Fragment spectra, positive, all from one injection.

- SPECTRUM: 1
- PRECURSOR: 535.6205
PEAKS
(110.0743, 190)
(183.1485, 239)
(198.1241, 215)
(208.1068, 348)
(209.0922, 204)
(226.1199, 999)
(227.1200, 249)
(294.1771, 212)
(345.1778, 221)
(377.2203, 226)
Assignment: No confident match or formula. Observed at 3.5 min.

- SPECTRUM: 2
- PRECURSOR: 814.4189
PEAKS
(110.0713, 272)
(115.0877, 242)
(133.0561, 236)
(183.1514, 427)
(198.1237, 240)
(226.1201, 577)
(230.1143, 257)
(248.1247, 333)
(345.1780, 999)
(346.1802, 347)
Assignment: By mass alone: 115.0877 C5H11N2O+. Observed at 3.5 min.

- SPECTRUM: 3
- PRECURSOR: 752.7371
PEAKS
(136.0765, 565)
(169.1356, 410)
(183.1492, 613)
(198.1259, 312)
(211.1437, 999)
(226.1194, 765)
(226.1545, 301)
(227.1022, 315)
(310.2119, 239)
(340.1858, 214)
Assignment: By mass alone: 169.1356 C9H17N2O+. Observed at 3.6 min.

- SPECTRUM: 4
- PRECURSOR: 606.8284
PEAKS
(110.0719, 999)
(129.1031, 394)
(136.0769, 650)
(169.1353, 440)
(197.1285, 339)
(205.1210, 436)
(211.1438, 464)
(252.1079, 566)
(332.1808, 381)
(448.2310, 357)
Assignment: By mass alone: 169.1353 C9H17N2O+. Observed at 3.7 min.

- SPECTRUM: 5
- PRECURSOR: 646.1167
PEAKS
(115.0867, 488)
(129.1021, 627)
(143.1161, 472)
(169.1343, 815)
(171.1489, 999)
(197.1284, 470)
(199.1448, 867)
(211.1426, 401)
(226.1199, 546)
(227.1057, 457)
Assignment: By mass alone: 115.0867 C5H11N2O+. Observed at 3.7 min.

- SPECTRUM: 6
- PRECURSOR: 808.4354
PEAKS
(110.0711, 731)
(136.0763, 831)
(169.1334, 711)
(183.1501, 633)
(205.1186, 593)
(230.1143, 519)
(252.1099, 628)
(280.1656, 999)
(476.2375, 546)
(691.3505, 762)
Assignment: Unknown. Observed at 3.7 min.

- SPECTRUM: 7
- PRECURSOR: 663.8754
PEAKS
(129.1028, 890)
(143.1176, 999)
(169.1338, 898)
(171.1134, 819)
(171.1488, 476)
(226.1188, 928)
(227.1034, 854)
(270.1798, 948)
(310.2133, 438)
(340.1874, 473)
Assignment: Unknown. Observed at 3.7 min.

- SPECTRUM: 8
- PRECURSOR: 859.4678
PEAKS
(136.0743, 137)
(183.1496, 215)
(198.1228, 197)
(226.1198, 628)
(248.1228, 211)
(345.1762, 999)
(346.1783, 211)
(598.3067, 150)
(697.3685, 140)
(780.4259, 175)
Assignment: No confident match or formula. Observed at 3.7 min.

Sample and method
Species: Homo sapiens
MS platform: maXis
Method: RPLC positive mode, maXis impact HD
Material: breast milk
Title: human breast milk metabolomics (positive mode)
Keywords: breast milk, prenatal, drugs
